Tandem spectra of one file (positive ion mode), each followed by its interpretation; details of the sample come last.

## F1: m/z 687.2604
101.0610 / 1 C5H9O2+
111.0443 / 1 C6H7O2+
129.0555 / 1 C6H9O3+
149.0711 / 1
155.0702 / 6
156.0754 / 1
173.0809 / 2
193.0995 / 1 C10H18KO+
217.1066 / 3 C10H17O5+
219.0765 / 2
251.0796 / 2
273.0635 / 1
361.1220 / 1
389.1872 / 1
489.1729 / 1 C20H34KO11+
687.2621 / 100 precursor
Ion C30H48KO15+, likely [M+K]+ of C30H48O15; structure open. This ion alone may not settle the call. RT 295 s.

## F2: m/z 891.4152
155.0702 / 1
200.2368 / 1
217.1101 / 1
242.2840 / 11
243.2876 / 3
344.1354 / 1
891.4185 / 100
Ion formula probably C40H68NaO20+. This ion alone may not settle the call. RT 297 s.

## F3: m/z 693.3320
83.0496 / 6 C5H7O+
89.0601 / 2
101.0601 / 2
111.0443 / 16 C6H7O2+
113.0598 / 2
127.0753 / 5 C7H11O2+
129.0546 / 3
137.0596 / 2
155.0701 / 100
156.0735 / 9
173.0807 / 28
174.0841 / 3
199.0962 / 3
217.1068 / 27 C10H17O5+
218.1101 / 3
261.1329 / 8 C12H21O6+
389.1800 / 4 C18H29O9+
433.2065 / 5 C20H33O10+
605.2791 / 2
649.3062 / 5 C30H49O15+ (loss of C2H4O)
650.3103 / 1
693.3320 / 9 precursor
Ion C32H53O16+, likely [M+H]+ of C32H52O16; structure open. RT 300 s.

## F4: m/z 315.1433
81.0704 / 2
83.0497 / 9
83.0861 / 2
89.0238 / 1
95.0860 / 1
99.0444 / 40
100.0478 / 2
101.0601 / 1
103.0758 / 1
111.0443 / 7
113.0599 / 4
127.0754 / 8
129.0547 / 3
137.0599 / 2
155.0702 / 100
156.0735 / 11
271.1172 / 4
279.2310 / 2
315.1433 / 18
Ranked ion formulas (unconfirmed): C15H23O7+ (86% of fragment height). Top candidate: [M+H]+ of C15H22O7. If C15H23O7+: assigned ions: 127.0754 C7H11O2+, 113.0599 C6H9O2+, 111.0443 C6H7O2+, 99.0444 C5H7O2+, 83.0497 C5H7O+. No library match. RT 290 s.

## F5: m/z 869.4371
83.0497 / 7 C5H7O+
89.0602 / 12 C4H9O2+
101.0600 / 3
109.0650 / 3
111.0443 / 17 C6H7O2+
113.0598 / 2
127.0754 / 5 C7H11O2+
129.0547 / 5 C6H9O3+
133.0860 / 5
137.0596 / 6 C8H9O2+
155.0701 / 100
156.0735 / 9
173.0807 / 34
174.0841 / 3
181.0856 / 2
199.0963 / 5 C10H15O4+
217.1069 / 26 C10H17O5+
218.1102 / 3
261.1329 / 8 C12H21O6+
389.1800 / 6 C18H29O9+
433.2065 / 6 C20H33O10+
477.2322 / 2
Ion formula probably C40H69O20+. This ion alone may not settle the call. RT 297 s.

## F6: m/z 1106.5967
83.0497 / 7 C5H7O+
87.0445 / 3
89.0602 / 22 C4H9O2+
101.0600 / 3
109.0650 / 5 C7H9O+
111.0443 / 15 C6H7O2+
127.0754 / 5 C7H11O2+
129.0547 / 7 C6H9O3+
133.0859 / 12
137.0597 / 9 C8H9O2+
155.0701 / 100
156.0736 / 8
173.0808 / 37
181.0857 / 5 C10H13O3+
199.0963 / 7 C10H15O4+
217.1068 / 28 C10H17O5+
218.1098 / 2
261.1329 / 12 C12H21O6+
305.1591 / 4
389.1802 / 7 C18H29O9+
433.2063 / 7 C20H33O10+
477.2323 / 4
Ion C50H92NO25+, likely [M+NH4]+ of C50H88O25; structure open. RT 303 s.

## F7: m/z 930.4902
83.0496 / 7 C5H7O+
89.0601 / 13 C4H9O2+
109.0650 / 3
111.0442 / 18 C6H7O2+
127.0754 / 4 C7H11O2+
129.0547 / 5 C6H9O3+
133.0858 / 7
137.0596 / 7 C8H9O2+
155.0701 / 100
156.0735 / 8
173.0807 / 36
181.0857 / 4
199.0962 / 5 C10H15O4+
217.1068 / 28 C10H17O5+
218.1100 / 3
261.1327 / 11 C12H21O6+
389.1796 / 7 C18H29O9+
433.2064 / 8 C20H33O10+
477.2325 / 4
649.3046 / 3
693.3309 / 4
913.4630 / 4 C42H73O21+ (loss of NH3)
Ion formula probably C42H76NO21+. RT 303 s.

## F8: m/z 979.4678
89.0610 / 1 C4H9O2+
111.0454 / 1 C6H7O2+
149.0722 / 1
155.0701 / 5
156.0757 / 1
173.0804 / 2
193.0991 / 1
217.1067 / 1
259.1119 / 1
352.1159 / 1
377.0956 / 1
979.4705 / 100 precursor
Ion formula probably C44H76NaO22+. This ion alone may not settle the call. RT 301 s.

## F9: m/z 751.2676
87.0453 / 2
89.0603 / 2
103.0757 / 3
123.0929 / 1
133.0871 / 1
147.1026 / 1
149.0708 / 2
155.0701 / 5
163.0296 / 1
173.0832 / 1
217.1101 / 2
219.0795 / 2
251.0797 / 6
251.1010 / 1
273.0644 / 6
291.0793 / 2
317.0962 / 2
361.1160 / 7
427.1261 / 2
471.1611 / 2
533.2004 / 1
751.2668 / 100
Fragments with one fitting formula: 147.1026 C7H15O3+, 123.0929 C7H11N2+, 89.0603 C4H9O2+, 87.0453 C4H7O2+. No confident formula. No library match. RT 289 s.

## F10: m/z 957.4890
83.0497 / 8 C5H7O+
89.0602 / 16 C4H9O2+
101.0601 / 3
109.0652 / 3
111.0443 / 17 C6H7O2+
127.0754 / 5 C7H11O2+
129.0547 / 6 C6H9O3+
133.0859 / 7
137.0597 / 7 C8H9O2+
155.0702 / 100
156.0735 / 8
173.0808 / 35
174.0841 / 3
181.0857 / 4
199.0963 / 6 C10H15O4+
217.1069 / 26 C10H17O5+
218.1104 / 2
261.1330 / 11 C12H21O6+
305.1590 / 2
389.1805 / 6 C18H29O9+
433.2065 / 7 C20H33O10+
477.2328 / 2
Ion formula probably C44H77O22+. This ion alone may not settle the call. RT 301 s.

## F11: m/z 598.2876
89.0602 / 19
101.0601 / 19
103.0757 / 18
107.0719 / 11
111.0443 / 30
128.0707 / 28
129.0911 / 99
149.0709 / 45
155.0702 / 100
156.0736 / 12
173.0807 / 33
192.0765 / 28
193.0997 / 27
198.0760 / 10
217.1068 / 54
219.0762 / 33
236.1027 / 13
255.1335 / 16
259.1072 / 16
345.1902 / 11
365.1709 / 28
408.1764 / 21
Fragments with one fitting formula: 89.0602 C4H9O2+. No confident formula. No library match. RT 291 s.

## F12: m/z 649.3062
83.0496 / 7 C5H7O+
83.0861 / 2
89.0237 / 1
101.0600 / 2
111.0443 / 17 C6H7O2+
113.0598 / 2
127.0753 / 4
129.0546 / 3
155.0701 / 100
156.0734 / 9
173.0807 / 24
174.0839 / 2
199.0962 / 3
217.1068 / 31 C10H17O5+
218.1101 / 4
261.1328 / 2
345.1531 / 1
389.1799 / 4 C18H29O9+
433.2064 / 3
605.2795 / 5 C28H45O14+ (loss of C2H4O)
606.2839 / 2
649.3054 / 17 precursor
Ion formula probably C30H49O15+. RT 299 s.
Possible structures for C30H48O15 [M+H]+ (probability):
O=C1CCCCC(=O)OCCOCCOC(=O)CCCCC(=O)OCCOCCOC(=O)CCCCC(=O)OCCOCCO1 (in silico): 22%
something else: 78%

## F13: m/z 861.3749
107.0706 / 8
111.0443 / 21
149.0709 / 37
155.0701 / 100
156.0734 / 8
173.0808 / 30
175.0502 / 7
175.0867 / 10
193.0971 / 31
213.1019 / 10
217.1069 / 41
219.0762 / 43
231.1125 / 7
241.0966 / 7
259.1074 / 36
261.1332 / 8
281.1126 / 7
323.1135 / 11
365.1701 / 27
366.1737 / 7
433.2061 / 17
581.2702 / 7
Fragments with one fitting formula: 107.0706 C4H11O3+. No confident formula. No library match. RT 300 s.

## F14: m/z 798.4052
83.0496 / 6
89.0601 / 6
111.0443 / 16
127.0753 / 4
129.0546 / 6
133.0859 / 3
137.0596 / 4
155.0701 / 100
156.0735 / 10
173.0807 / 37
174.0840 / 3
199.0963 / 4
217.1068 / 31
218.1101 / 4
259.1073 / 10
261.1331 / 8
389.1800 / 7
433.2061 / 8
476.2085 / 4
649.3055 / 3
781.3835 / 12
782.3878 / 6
Mass differences fit NH3 to 781.3835. Fragments with one fitting formula: 89.0601 C4H9O2+. No confident formula. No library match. RT 298 s.

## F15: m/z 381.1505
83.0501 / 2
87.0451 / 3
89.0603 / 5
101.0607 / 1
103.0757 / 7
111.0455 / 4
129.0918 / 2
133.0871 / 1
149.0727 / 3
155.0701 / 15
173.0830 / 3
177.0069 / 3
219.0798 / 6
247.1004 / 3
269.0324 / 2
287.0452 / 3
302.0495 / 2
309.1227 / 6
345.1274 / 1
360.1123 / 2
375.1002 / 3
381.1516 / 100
Fragments with one fitting formula: 129.0918 C7H13O2+, 101.0607 C5H9O2+, 89.0603 C4H9O2+, 87.0451 C4H7O2+, 83.0501 C5H7O+. No confident formula. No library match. RT 291 s.

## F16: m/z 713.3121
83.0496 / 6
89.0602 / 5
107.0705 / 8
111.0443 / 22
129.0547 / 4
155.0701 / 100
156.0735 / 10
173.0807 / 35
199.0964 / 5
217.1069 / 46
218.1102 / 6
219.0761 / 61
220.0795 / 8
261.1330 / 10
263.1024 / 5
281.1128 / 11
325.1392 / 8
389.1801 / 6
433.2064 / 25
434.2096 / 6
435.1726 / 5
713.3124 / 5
Fragments with one fitting formula: 107.0705 C4H11O3+, 89.0602 C4H9O2+. No confident formula. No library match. RT 293 s.

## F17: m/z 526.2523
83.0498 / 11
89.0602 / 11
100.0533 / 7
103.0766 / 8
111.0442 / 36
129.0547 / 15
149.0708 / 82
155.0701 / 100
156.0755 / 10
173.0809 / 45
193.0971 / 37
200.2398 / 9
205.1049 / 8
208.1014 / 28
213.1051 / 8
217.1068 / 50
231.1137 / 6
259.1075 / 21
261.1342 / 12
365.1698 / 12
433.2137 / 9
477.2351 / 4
Fragments with one fitting formula: 103.0766 C5H11O2+, 89.0602 C4H9O2+, 83.0498 C5H7O+. No confident formula. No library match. RT 292 s.

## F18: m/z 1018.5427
83.0496 / 6 C5H7O+
89.0601 / 18 C4H9O2+
109.0650 / 4
111.0442 / 16 C6H7O2+
127.0754 / 5 C7H11O2+
129.0546 / 5 C6H9O3+
133.0858 / 10
137.0596 / 8 C8H9O2+
155.0700 / 100
156.0734 / 8
173.0807 / 37
174.0840 / 3
181.0855 / 5 C10H13O3+
199.0963 / 6 C10H15O4+
217.1068 / 28 C10H17O5+
218.1101 / 3
261.1328 / 12 C12H21O6+
305.1589 / 3
389.1800 / 6 C18H29O9+
433.2061 / 7 C20H33O10+
477.2321 / 4
693.3312 / 3
Ion formula probably C46H84NO23+. RT 298 s.

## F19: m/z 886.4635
83.0496 / 6 C5H7O+
89.0602 / 12 C4H9O2+
111.0443 / 17 C6H7O2+
127.0754 / 4
129.0546 / 4 C6H9O3+
133.0859 / 5
137.0597 / 6 C8H9O2+
155.0701 / 100
156.0735 / 9
173.0807 / 37
181.0858 / 3
199.0963 / 5 C10H15O4+
217.1068 / 30 C10H17O5+
218.1101 / 3
261.1328 / 11 C12H21O6+
389.1801 / 7 C18H29O9+
433.2060 / 7 C20H33O10+
605.2803 / 3
649.3057 / 3
693.3322 / 3
869.4365 / 6 C40H69O20+ (loss of NH3)
870.4397 / 3
Ion formula probably C40H72NO20+. RT 302 s.

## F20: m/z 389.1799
83.0497 / 8 C5H7O+
83.0861 / 2
89.0237 / 1
101.0600 / 3
111.0443 / 15 C6H7O2+
113.0599 / 3
127.0754 / 5 C7H11O2+
129.0546 / 6 C6H9O3+
137.0596 / 1
149.0233 / 20 C8H5O3+
155.0701 / 100
156.0735 / 10
167.0339 / 2
173.0808 / 33
174.0840 / 3
199.0961 / 3
217.1068 / 19 C10H17O5+
218.1102 / 3
261.1328 / 4 C12H21O6+
345.1540 / 5 C16H25O8+ (loss of C2H4O)
346.1566 / 1
389.1801 / 38 precursor
[M+H]+ of C18H28O9; best candidate, uncertain: 1,4,7,14,17-pentaoxacyclotricosane-8,13,18,23-tetrone, O=C1CCCCC(=O)OCCOC(=O)CCCCC(=O)OCCOCCO1. RT 300 s.
Possible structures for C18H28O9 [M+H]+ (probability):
1,4,7,14,17-pentaoxacyclotricosane-8,13,18,23-tetrone, O=C1CCCCC(=O)OCCOC(=O)CCCCC(=O)OCCOCCO1: 65%
something else: 35%

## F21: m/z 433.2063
83.0497 / 7 C5H7O+
83.0861 / 1
101.0600 / 2
111.0443 / 15 C6H7O2+
113.0599 / 2
127.0754 / 5 C7H11O2+
129.0547 / 3
137.0597 / 1
155.0701 / 100
156.0735 / 10
173.0807 / 22
174.0839 / 2
199.0965 / 2
208.1014 / 2
217.1069 / 17 C10H17O5+
218.1101 / 2
261.1328 / 2
316.1509 / 2
345.1540 / 2
389.1801 / 9 C18H29O9+ (loss of C2H4O)
390.1833 / 2
433.2064 / 35 precursor
[M+H]+ of C20H32O10; best candidate, uncertain: 1,4,7,14,17,20-hexaoxacyclohexacosane-8,13,21,26-tetrone, O=C1CCCCC(=O)OCCOCCOC(=O)CCCCC(=O)OCCOCCO1. RT 301 s.
Possible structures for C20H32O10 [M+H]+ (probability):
1,4,7,14,17,20-hexaoxacyclohexacosane-8,13,21,26-tetrone, O=C1CCCCC(=O)OCCOCCOC(=O)CCCCC(=O)OCCOCCO1: 67%
something else: 33%

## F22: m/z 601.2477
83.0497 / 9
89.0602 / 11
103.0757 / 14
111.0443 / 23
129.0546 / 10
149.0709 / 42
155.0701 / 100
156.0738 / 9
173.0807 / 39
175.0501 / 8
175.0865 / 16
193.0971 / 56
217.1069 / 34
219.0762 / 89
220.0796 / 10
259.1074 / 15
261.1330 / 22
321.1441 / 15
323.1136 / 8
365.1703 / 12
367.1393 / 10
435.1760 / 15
Fragments with one fitting formula: 89.0602 C4H9O2+. No confident formula. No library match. RT 287 s.

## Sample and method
Source: Homo sapiens
MS platform: Q Exactive
Preparation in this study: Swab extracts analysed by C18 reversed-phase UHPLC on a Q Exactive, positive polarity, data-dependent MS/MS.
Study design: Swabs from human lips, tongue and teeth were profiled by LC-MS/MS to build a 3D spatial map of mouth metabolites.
Method: C18 RP-UHPLC, Q Exactive, positive mode
Material: mouth swab
Project: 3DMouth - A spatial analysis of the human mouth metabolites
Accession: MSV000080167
